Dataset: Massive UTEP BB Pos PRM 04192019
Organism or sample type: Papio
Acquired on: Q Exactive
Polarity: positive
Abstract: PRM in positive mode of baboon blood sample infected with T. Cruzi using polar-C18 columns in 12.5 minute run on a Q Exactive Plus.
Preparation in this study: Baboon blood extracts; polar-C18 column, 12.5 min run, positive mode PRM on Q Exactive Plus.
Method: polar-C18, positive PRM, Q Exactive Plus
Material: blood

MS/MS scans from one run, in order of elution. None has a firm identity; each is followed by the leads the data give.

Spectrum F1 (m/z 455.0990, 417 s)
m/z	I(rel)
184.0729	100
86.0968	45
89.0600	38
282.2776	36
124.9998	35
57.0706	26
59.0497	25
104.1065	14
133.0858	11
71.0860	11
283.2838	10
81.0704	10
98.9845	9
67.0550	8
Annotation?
By mass alone: 104.1065 C5H14NO+, 89.0600 C4H9O2+, 86.0968 C5H12N+, 81.0704 C6H9+, 71.0860 C5H11+, 67.0550 C5H7+, 59.0497 C3H7O+, 57.0706 C4H9+. Possible markers: 89.0600 (polyethylene glycol unit).

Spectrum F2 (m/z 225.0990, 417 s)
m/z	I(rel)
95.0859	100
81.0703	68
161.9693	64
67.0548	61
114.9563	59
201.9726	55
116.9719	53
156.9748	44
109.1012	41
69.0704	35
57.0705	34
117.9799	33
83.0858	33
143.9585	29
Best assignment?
Reads as inorganic or metal-containing ion. This scan alone may not settle the call. Confidence 0.78.

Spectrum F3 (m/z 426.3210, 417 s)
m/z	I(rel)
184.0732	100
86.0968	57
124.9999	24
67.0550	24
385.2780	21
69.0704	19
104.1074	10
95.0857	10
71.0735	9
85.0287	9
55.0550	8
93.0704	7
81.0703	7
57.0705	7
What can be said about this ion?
By mass alone: 104.1074 C5H14NO+, 95.0857 C7H11+, 93.0704 C7H9+, 86.0968 C5H12N+, 85.0287 C4H5O2+, 81.0703 C6H9+, 69.0704 C5H9+, 67.0550 C5H7+, 57.0705 C4H9+, 55.0550 C4H7+.

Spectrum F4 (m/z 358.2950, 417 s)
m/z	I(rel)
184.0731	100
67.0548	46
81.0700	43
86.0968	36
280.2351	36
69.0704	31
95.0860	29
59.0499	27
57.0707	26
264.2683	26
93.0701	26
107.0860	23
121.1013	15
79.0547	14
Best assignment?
By mass alone: 121.1013 C9H13+, 107.0860 C8H11+, 95.0860 C7H11+, 93.0701 C7H9+, 86.0968 C5H12N+, 81.0700 C6H9+, 79.0547 C6H7+, 69.0704 C5H9+, 67.0548 C5H7+, 59.0499 C3H7O+, 57.0707 C4H9+.

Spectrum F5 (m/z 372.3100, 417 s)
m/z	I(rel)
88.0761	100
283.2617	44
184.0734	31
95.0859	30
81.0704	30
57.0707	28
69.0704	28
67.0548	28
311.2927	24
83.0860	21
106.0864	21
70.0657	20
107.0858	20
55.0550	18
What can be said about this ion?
By mass alone: 107.0858 C8H11+, 106.0864 C4H12NO2+, 95.0859 C7H11+, 88.0761 C4H10NO+, 83.0860 C6H11+, 81.0704 C6H9+, 70.0657 C4H8N+, 69.0704 C5H9+, 67.0548 C5H7+, 57.0707 C4H9+, 55.0550 C4H7+. Possible markers: 70.0657 (proline immonium).

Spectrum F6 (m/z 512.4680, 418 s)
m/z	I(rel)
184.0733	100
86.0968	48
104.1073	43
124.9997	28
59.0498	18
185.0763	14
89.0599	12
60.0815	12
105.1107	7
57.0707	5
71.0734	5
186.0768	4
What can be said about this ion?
By mass alone: 104.1073 C5H14NO+, 89.0599 C4H9O2+, 86.0968 C5H12N+, 60.0815 C3H10N+, 59.0498 C3H7O+, 57.0707 C4H9+. Possible markers: 104.1073 (choline).

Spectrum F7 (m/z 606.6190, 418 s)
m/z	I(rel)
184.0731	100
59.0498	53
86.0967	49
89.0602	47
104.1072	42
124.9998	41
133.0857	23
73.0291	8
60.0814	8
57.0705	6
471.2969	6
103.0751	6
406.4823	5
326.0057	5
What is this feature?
By mass alone: 104.1072 C5H14NO+, 89.0602 C4H9O2+, 86.0967 C5H12N+, 73.0291 C3H5O2+, 60.0814 C3H10N+, 59.0498 C3H7O+, 57.0705 C4H9+. Possible markers: 104.1072 (choline), 89.0602 (polyethylene glycol unit).

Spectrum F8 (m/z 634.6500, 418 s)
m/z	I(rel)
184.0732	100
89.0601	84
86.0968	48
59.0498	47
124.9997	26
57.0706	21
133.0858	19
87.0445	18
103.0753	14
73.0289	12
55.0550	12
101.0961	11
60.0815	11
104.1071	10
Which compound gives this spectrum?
By mass alone: 104.1071 C5H14NO+, 89.0601 C4H9O2+, 87.0445 C4H7O2+, 86.0968 C5H12N+, 73.0289 C3H5O2+, 60.0815 C3H10N+, 59.0498 C3H7O+, 57.0706 C4H9+, 55.0550 C4H7+. Possible markers: 89.0601 (polyethylene glycol unit).

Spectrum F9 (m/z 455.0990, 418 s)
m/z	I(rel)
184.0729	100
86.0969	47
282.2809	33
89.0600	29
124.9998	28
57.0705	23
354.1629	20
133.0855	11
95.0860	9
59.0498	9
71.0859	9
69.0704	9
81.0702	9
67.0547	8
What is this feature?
By mass alone: 95.0860 C7H11+, 89.0600 C4H9O2+, 86.0969 C5H12N+, 81.0702 C6H9+, 71.0859 C5H11+, 69.0704 C5H9+, 67.0547 C5H7+, 59.0498 C3H7O+, 57.0705 C4H9+. Possible markers: 89.0600 (polyethylene glycol unit).

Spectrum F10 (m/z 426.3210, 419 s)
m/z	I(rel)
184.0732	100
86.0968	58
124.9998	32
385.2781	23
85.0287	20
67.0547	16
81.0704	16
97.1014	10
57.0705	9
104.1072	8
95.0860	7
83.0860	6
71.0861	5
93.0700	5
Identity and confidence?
By mass alone: 104.1072 C5H14NO+, 97.1014 C7H13+, 95.0860 C7H11+, 93.0700 C7H9+, 86.0968 C5H12N+, 85.0287 C4H5O2+, 83.0860 C6H11+, 81.0704 C6H9+, 71.0861 C5H11+, 67.0547 C5H7+, 57.0705 C4H9+.

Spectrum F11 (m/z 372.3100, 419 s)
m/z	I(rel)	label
88.0760	100
311.2934	31	C20H39O2+ loss of CH3NO2
70.0657	30
106.0865	25
283.2629	21	C18H35O2+ loss of C3H7NO2
81.0704	19	C6H9+
69.0704	15	C5H9+
57.0707	14	C4H9+
67.0549	13	C5H7+
83.0858	13	C6H11+
95.0858	12	C7H11+
55.0550	11	C4H7+
71.0860	9	C5H11+
184.0734	8
Best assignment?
Best ion formula, uncertain: C21H42NO4+. Confidence 0.77.

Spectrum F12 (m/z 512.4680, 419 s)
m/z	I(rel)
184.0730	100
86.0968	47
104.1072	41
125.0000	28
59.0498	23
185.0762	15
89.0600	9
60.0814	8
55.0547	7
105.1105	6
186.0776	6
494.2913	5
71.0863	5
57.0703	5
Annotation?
By mass alone: 104.1072 C5H14NO+, 89.0600 C4H9O2+, 86.0968 C5H12N+, 60.0814 C3H10N+, 59.0498 C3H7O+, 55.0547 C4H7+. Possible markers: 104.1072 (choline).

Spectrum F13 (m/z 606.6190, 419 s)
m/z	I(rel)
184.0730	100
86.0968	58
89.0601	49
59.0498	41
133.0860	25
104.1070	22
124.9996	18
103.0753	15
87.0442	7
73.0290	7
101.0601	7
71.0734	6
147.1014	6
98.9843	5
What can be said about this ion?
By mass alone: 104.1070 C5H14NO+, 89.0601 C4H9O2+, 87.0442 C4H7O2+, 86.0968 C5H12N+, 73.0290 C3H5O2+, 59.0498 C3H7O+. Possible markers: 104.1070 (choline), 89.0601 (polyethylene glycol unit).

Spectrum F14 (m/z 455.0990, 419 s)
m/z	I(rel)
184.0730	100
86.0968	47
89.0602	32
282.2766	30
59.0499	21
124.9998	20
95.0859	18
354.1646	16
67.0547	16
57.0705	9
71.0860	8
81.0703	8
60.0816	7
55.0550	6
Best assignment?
By mass alone: 95.0859 C7H11+, 89.0602 C4H9O2+, 86.0968 C5H12N+, 81.0703 C6H9+, 71.0860 C5H11+, 67.0547 C5H7+, 60.0816 C3H10N+, 59.0499 C3H7O+, 57.0705 C4H9+, 55.0550 C4H7+. Possible markers: 89.0602 (polyethylene glycol unit).

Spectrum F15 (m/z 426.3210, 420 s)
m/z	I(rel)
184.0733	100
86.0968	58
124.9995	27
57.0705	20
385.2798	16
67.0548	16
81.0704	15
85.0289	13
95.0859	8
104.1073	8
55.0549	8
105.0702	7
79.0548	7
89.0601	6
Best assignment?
By mass alone: 105.0702 C8H9+, 104.1073 C5H14NO+, 95.0859 C7H11+, 89.0601 C4H9O2+, 86.0968 C5H12N+, 85.0289 C4H5O2+, 81.0704 C6H9+, 79.0548 C6H7+, 67.0548 C5H7+, 57.0705 C4H9+, 55.0549 C4H7+.

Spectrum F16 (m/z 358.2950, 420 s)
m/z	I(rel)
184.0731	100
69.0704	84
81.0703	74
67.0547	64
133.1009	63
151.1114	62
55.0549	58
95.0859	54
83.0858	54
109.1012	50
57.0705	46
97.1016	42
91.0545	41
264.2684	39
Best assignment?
By mass alone: 97.1016 C7H13+, 95.0859 C7H11+, 91.0545 C7H7+, 83.0858 C6H11+, 81.0703 C6H9+, 69.0704 C5H9+, 67.0547 C5H7+, 57.0705 C4H9+, 55.0549 C4H7+. Possible markers: 91.0545 (benzyl or tropylium).

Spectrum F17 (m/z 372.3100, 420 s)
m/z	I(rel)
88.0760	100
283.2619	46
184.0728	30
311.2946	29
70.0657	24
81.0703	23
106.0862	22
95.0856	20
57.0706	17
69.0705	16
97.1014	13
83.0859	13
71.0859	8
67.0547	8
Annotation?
By mass alone: 106.0862 C4H12NO2+, 97.1014 C7H13+, 95.0856 C7H11+, 88.0760 C4H10NO+, 83.0859 C6H11+, 81.0703 C6H9+, 71.0859 C5H11+, 70.0657 C4H8N+, 69.0705 C5H9+, 67.0547 C5H7+, 57.0706 C4H9+. Possible markers: 70.0657 (proline immonium).

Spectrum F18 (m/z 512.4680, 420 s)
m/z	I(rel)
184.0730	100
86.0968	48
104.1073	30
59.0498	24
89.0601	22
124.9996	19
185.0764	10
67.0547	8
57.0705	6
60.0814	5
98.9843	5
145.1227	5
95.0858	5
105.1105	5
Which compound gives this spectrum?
By mass alone: 104.1073 C5H14NO+, 89.0601 C4H9O2+, 86.0968 C5H12N+, 67.0547 C5H7+, 60.0814 C3H10N+, 59.0498 C3H7O+, 57.0705 C4H9+. Possible markers: 104.1073 (choline), 89.0601 (polyethylene glycol unit).

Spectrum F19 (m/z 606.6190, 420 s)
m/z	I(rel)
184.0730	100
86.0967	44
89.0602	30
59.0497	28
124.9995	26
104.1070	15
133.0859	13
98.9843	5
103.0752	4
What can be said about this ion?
By mass alone: 104.1070 C5H14NO+, 89.0602 C4H9O2+, 86.0967 C5H12N+, 59.0497 C3H7O+. Possible markers: 104.1070 (choline), 89.0602 (polyethylene glycol unit).

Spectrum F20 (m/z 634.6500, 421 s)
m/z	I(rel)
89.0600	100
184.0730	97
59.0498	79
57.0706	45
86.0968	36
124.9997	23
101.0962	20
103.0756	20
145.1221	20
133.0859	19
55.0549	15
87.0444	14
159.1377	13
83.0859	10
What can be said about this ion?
By mass alone: 89.0600 C4H9O2+, 87.0444 C4H7O2+, 86.0968 C5H12N+, 83.0859 C6H11+, 59.0498 C3H7O+, 57.0706 C4H9+, 55.0549 C4H7+. Possible markers: 89.0600 (polyethylene glycol unit).

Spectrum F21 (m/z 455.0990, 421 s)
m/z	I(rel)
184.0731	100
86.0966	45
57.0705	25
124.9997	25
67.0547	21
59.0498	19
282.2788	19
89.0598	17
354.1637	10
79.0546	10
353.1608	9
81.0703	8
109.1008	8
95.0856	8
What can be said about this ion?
By mass alone: 95.0856 C7H11+, 89.0598 C4H9O2+, 86.0966 C5H12N+, 81.0703 C6H9+, 79.0546 C6H7+, 67.0547 C5H7+, 59.0498 C3H7O+, 57.0705 C4H9+. Possible markers: 89.0598 (polyethylene glycol unit).

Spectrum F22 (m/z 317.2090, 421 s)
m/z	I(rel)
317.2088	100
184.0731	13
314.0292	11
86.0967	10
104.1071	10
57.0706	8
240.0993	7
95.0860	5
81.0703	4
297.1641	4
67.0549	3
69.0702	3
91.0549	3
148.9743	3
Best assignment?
By mass alone: 104.1071 C5H14NO+, 95.0860 C7H11+, 91.0549 C7H7+, 86.0967 C5H12N+, 81.0703 C6H9+, 69.0702 C5H9+, 67.0549 C5H7+, 57.0706 C4H9+. Possible markers: 104.1071 (choline), 91.0549 (benzyl or tropylium).

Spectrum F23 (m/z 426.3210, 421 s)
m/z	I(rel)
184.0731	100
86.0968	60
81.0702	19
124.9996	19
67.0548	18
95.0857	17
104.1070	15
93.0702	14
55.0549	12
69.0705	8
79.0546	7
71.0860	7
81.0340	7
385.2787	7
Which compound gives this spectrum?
By mass alone: 104.1070 C5H14NO+, 95.0857 C7H11+, 93.0702 C7H9+, 86.0968 C5H12N+, 81.0702 C6H9+, 79.0546 C6H7+, 71.0860 C5H11+, 69.0705 C5H9+, 67.0548 C5H7+, 55.0549 C4H7+. Possible markers: 104.1070 (choline).

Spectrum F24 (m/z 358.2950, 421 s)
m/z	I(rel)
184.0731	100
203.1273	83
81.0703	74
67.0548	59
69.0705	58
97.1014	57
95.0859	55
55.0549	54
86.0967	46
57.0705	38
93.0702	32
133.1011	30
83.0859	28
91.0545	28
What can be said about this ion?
By mass alone: 97.1014 C7H13+, 95.0859 C7H11+, 93.0702 C7H9+, 91.0545 C7H7+, 86.0967 C5H12N+, 83.0859 C6H11+, 81.0703 C6H9+, 69.0705 C5H9+, 67.0548 C5H7+, 57.0705 C4H9+, 55.0549 C4H7+. Possible markers: 91.0545 (benzyl or tropylium).

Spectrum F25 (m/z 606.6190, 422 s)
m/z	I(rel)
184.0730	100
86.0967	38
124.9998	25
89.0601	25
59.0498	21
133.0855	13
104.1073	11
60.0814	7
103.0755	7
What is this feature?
By mass alone: 104.1073 C5H14NO+, 89.0601 C4H9O2+, 86.0967 C5H12N+, 60.0814 C3H10N+, 59.0498 C3H7O+. Possible markers: 89.0601 (polyethylene glycol unit).

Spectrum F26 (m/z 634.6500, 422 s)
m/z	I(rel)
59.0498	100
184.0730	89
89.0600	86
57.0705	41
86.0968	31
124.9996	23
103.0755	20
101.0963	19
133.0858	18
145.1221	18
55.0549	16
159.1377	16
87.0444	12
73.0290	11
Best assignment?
By mass alone: 89.0600 C4H9O2+, 87.0444 C4H7O2+, 86.0968 C5H12N+, 73.0290 C3H5O2+, 59.0498 C3H7O+, 57.0705 C4H9+, 55.0549 C4H7+. Possible markers: 89.0600 (polyethylene glycol unit).

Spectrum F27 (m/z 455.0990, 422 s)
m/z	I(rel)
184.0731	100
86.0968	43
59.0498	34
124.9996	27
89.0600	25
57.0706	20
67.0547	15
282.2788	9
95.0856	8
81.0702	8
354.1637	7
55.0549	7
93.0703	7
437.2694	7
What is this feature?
By mass alone: 95.0856 C7H11+, 93.0703 C7H9+, 89.0600 C4H9O2+, 86.0968 C5H12N+, 81.0702 C6H9+, 67.0547 C5H7+, 59.0498 C3H7O+, 57.0706 C4H9+, 55.0549 C4H7+. Possible markers: 89.0600 (polyethylene glycol unit).

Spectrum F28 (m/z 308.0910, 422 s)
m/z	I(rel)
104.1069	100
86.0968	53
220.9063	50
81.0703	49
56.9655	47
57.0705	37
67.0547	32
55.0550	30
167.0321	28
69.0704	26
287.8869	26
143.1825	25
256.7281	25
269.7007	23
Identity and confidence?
By mass alone: 104.1069 C5H14NO+, 86.0968 C5H12N+, 81.0703 C6H9+, 69.0704 C5H9+, 67.0547 C5H7+, 57.0705 C4H9+, 55.0550 C4H7+. Possible markers: 104.1069 (choline), 86.0968 (leucine or isoleucine immonium).

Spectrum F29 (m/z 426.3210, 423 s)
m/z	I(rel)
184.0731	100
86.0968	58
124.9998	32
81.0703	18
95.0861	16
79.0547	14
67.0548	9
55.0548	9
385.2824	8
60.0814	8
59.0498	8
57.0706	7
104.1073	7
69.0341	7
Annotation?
By mass alone: 104.1073 C5H14NO+, 95.0861 C7H11+, 86.0968 C5H12N+, 81.0703 C6H9+, 79.0547 C6H7+, 67.0548 C5H7+, 60.0814 C3H10N+, 59.0498 C3H7O+, 57.0706 C4H9+, 55.0548 C4H7+.
